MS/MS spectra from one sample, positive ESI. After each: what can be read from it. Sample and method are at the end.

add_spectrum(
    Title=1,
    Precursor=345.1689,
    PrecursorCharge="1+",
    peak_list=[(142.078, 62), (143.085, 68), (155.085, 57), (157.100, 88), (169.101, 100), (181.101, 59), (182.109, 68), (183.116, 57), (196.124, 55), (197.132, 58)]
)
Likely calcium adduct ion: CaC17H27N3O2+. Confidence 0.65. It comes off at 2.5 min.

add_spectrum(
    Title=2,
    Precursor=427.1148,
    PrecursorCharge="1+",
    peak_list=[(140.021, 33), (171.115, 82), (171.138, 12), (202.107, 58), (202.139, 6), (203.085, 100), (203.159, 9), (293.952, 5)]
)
C21H24KO7+; most likely C21H24O7 as [M+K]+. No structure assigned. Another ion of the same compound would help confirm this. Confidence 0.70. It comes off at 2.4 min.

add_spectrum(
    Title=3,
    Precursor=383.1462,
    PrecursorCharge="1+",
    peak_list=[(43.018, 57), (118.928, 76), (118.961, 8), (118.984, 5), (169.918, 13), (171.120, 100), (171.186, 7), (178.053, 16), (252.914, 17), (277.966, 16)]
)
The ion is C20H24NaO6+. A better scan would help confirm this. Much of the strong signal is not assigned to this ion. It comes off at 1.8 min.

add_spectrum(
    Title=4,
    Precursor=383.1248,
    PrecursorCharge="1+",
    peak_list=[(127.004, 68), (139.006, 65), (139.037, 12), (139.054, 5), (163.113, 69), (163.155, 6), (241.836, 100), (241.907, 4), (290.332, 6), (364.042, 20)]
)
Ion formula probably C20H24KO5+. Another ion of the same compound would help confirm this. Much of the strong signal is not assigned to this ion. It comes off at 2.6 min.

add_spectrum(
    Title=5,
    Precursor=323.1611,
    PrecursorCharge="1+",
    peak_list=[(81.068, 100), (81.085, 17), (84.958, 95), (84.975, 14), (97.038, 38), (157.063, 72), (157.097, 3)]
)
Tentatively Prallethrin, C#CCC1=C(C)C(OC(=O)C2C(C=C(C)C)C2(C)C)CC1=O (C19H24O3, [M+Na]+). Confidence 0.52. It comes off at 2.7 min.
Possible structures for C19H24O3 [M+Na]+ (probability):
Prallethrin, C#CCC1=C(C)C(OC(=O)C2C(C=C(C)C)C2(C)C)CC1=O 52%
other 48%

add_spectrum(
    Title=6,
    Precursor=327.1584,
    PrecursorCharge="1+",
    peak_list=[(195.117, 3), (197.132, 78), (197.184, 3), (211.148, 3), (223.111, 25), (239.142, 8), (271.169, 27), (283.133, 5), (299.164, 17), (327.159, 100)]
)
Neutral losses: CO to 299.164. Peaks explained: 271.169 C18H23O2+, 223.111 C16H15O+, 197.132 C15H17+. Ion formula probably C20H23O4+. Confidence 0.87. It comes off at 2.5 min.

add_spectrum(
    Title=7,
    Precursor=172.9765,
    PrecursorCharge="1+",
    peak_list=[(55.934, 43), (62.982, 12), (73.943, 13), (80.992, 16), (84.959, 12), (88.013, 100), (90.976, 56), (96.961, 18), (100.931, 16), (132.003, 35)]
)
Reads as inorganic or metal-containing ion. Confidence 0.80. It comes off at 2.7 min.

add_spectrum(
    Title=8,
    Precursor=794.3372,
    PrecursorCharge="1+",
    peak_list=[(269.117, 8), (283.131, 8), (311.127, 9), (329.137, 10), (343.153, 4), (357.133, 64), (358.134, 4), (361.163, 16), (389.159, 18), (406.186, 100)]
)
Tentatively CCC(C)C(=O)OC1C(OC(C)=O)c2c(ccc3ccc(=O)oc23)OC1(C)C or a related isomer (C21H24O7, [2M+NH4]+). Another ion of the same compound would help confirm this. Confidence 0.69. It comes off at 2.4 min.

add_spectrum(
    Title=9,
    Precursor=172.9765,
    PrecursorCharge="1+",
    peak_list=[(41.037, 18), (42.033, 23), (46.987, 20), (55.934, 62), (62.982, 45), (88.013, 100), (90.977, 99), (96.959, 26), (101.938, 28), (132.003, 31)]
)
Reads as inorganic or metal-containing ion. Confidence 0.80. It comes off at 2.2 min.

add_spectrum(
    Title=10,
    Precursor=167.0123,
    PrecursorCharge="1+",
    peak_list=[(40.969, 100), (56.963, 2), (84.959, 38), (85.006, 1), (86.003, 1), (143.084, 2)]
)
Reads as inorganic or metal-containing ion. Confidence 0.80. It comes off at 2.8 min.

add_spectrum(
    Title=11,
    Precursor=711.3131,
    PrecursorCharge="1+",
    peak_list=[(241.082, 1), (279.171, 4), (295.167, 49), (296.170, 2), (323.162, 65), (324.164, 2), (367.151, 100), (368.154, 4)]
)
Ion formula probably C40H48NaO10+. Confidence 0.57. It comes off at 2.4 min.

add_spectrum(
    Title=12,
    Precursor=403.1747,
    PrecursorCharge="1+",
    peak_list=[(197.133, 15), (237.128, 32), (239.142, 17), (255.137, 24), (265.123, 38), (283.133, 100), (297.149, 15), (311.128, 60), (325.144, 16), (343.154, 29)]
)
Likely calcium adduct ion: CaC15H36O7Cl+. Confidence 0.69. It comes off at 2.3 min.

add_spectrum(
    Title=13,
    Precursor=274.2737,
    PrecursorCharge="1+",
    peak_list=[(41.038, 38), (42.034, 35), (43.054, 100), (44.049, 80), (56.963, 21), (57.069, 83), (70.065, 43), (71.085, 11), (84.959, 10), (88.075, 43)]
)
Assigned ions: 88.075 C4H10NO+, 70.065 C4H8N+, 57.069 C4H9+, 44.049 C2H6N+, 43.054 C3H7+, 41.038 C3H5+. C16H36NO2+; most likely C16H35NO2 as [M+H]+. No structure assigned. Confidence 0.77. It comes off at 1.6 min.

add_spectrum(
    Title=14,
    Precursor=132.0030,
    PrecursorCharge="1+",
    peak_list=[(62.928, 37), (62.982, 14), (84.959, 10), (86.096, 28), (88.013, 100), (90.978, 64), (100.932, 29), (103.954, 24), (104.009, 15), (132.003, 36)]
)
Likely salt cluster ion: C3H4NO2Na2+. A better scan would help confirm this. Confidence 0.94. It comes off at 2.6 min.

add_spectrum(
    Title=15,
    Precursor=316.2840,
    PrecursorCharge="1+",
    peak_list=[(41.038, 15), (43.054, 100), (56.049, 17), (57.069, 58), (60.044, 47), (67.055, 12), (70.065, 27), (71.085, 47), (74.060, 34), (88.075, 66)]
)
Assigned ions: 88.075 C4H10NO+, 43.054 C3H7+. C18H38NO3+; most likely C18H37NO3 as [M+H]+. No structure assigned. Confidence 0.76. It comes off at 1.7 min.

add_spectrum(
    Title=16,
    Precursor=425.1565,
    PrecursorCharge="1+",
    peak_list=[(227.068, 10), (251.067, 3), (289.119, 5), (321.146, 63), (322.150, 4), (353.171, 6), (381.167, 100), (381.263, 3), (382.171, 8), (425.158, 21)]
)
Neutral losses: CO2 to 381.167. Ion formula probably C22H26NaO7+. A better scan would help confirm this. Confidence 0.81. It comes off at 2.3 min.

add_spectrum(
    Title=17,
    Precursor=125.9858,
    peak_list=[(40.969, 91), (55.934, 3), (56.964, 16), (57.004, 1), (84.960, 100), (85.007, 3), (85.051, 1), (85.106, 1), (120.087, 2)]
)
Reads as inorganic or metal-containing ion. Confidence 0.80. It comes off at 1.8 min.

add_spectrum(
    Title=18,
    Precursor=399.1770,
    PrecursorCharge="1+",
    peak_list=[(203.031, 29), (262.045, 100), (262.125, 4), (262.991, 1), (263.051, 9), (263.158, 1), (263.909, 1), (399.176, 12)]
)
Ion formula probably C21H28NaO6+. Confidence 0.51. It comes off at 2.8 min.

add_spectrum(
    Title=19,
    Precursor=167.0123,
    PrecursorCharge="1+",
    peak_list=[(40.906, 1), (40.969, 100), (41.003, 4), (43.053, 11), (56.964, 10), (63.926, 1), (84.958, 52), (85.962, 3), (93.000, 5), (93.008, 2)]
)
Reads as inorganic or metal-containing ion. Confidence 0.80. It comes off at 2.2 min.

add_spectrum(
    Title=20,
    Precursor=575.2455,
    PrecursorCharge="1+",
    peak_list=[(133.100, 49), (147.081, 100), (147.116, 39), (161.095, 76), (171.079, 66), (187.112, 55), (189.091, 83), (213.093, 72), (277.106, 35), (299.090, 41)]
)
C28H40NaO11+; most likely C28H40O11 as [M+Na]+. No structure assigned. Another ion of the same compound would help confirm this. Confidence 0.89. It comes off at 2.8 min.

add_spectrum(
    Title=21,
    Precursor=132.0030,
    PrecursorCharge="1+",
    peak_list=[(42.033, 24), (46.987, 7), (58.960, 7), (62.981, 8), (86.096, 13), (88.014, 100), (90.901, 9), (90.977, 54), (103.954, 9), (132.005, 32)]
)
Likely salt cluster ion: C3H4NO2Na2+. A better scan would help confirm this. Confidence 0.95. It comes off at 1.9 min.

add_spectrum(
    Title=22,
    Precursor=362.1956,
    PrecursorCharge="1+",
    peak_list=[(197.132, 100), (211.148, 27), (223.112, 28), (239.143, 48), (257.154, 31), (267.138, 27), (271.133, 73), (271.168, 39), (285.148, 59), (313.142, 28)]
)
Likely calcium adduct ion: CaC16H34O6+. Confidence 0.77. It comes off at 2.5 min.

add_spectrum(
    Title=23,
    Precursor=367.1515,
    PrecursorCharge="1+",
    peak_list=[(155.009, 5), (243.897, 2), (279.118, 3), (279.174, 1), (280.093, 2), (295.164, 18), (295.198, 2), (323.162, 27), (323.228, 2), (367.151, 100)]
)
Neutral losses: CO2 to 323.162. Ion formula probably C20H24NaO5+. A better scan would help confirm this. Confidence 0.86. It comes off at 2.6 min.

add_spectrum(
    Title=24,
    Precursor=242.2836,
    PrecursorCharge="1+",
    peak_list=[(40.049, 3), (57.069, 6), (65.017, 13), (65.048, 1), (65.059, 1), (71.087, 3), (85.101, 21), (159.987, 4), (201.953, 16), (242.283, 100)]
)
Main product ions: 85.101 C6H13+, 57.069 C4H9+. The ion is C16H36N+. It comes off at 2.7 min.

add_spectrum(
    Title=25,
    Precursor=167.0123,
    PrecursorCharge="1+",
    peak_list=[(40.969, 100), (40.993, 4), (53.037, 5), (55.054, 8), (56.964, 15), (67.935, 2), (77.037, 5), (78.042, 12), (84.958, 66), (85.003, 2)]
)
Reads as inorganic or metal-containing ion. Confidence 0.80. It comes off at 1.6 min.

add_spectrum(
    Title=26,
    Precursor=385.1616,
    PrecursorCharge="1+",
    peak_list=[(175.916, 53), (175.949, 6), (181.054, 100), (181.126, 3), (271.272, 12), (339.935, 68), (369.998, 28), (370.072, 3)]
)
Ion formula probably C20H26NaO6+. A better scan would help confirm this. Much of the strong signal is not assigned to this ion. It comes off at 2.0 min.

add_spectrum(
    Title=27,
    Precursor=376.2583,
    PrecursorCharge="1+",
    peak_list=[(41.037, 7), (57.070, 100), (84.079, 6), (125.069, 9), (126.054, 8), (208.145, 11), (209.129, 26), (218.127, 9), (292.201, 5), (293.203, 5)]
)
Assigned ions: 292.201 C16H26N3O2+, 218.127 C12H16N3O+, 209.129 C11H17N2O2+, 126.054 C6H8NO2+, 57.070 C4H9+. Likely CC(C)(C)C(=O)Nc1cc(NC(=O)C(C)(C)C)cc(NC(=O)C(C)(C)C)c1 (C21H33N3O3, [M+H]+). Confidence 0.71. It comes off at 2.3 min.
Possible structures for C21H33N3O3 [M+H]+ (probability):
CC(C)(C)C(=O)Nc1cc(NC(=O)C(C)(C)C)cc(NC(=O)C(C)(C)C)c1 71%
other 29%

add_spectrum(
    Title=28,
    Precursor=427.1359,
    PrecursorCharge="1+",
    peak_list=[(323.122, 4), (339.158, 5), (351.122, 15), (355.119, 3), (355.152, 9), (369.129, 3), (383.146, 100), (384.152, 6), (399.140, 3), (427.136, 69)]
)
Neutral losses: CO2 to 383.146. C21H24NaO8+; most likely C21H24O8 as [M+Na]+. No structure assigned. Confidence 0.77. It comes off at 2.0 min.

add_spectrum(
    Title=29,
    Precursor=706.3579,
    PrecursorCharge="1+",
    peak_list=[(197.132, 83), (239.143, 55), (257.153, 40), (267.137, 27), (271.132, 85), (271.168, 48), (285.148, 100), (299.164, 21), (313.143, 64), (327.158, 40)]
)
Ion formula probably C40H52NO10+. Another ion of the same compound would help confirm this. Confidence 0.65. It comes off at 2.5 min.

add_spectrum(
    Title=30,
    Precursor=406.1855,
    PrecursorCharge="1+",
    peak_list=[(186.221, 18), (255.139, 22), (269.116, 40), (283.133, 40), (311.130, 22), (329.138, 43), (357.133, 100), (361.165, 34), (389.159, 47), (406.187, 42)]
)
Neutral losses: NH3 to 389.159, CH3NO to 361.165. Peaks explained: 389.159 C21H25O7+, 357.133 C20H21O6+. Ion formula probably C21H28NO7+. Confidence 0.63. It comes off at 2.4 min.
Possible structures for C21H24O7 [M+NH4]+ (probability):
Basiliolide B, C=CC1(C)CCC2C(C)(C(=O)OC)C3C=C4C=C(OC)OC(=O)C1C42OC3=O 29%
COC(=O)C1C2C3(CCC(OC(C)=O)C2(C)C(=O)O3)C2=CCC3CC21CC3=O 13%
other 58%

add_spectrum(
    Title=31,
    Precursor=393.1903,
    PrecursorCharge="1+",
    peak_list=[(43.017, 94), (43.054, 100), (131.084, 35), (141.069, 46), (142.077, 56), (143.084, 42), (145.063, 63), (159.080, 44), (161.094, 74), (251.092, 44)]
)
Main product ions: 251.092 C13H15O5+, 159.080 C11H11O+, 145.063 C10H9O+, 141.069 C11H9+, 43.054 C3H7+, 43.017 C2H3O+. C21H29O7+; most likely C21H28O7 as [M+H]+. No structure assigned. Confidence 0.76. It comes off at 2.8 min.

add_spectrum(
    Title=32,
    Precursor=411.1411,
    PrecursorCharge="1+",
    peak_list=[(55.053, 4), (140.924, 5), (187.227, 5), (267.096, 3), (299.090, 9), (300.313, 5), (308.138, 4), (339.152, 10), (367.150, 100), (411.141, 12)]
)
Neutral losses: CO2 to 367.150. Ion formula probably C21H24NaO7+. A better scan would help confirm this. Confidence 0.79. It comes off at 2.4 min.

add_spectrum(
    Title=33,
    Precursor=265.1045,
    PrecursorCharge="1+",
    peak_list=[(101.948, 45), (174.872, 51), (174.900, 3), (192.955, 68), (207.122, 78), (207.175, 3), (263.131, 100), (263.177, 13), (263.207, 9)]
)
Ion formula probably C12H18NaO5+. A better scan would help confirm this. Much of the strong signal is not assigned to this ion. It comes off at 2.1 min.

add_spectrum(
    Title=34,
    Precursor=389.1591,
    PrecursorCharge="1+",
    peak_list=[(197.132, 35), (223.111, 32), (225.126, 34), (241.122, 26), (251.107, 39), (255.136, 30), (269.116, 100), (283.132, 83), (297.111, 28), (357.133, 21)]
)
Likely calcium adduct ion: CaC18H27N3O4+. Confidence 0.80. It comes off at 2.4 min.

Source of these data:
Source: Thapsia garganica
Preparation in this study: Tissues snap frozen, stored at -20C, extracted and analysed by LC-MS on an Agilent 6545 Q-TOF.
Study: Thapsia Chemical Defense
Keywords: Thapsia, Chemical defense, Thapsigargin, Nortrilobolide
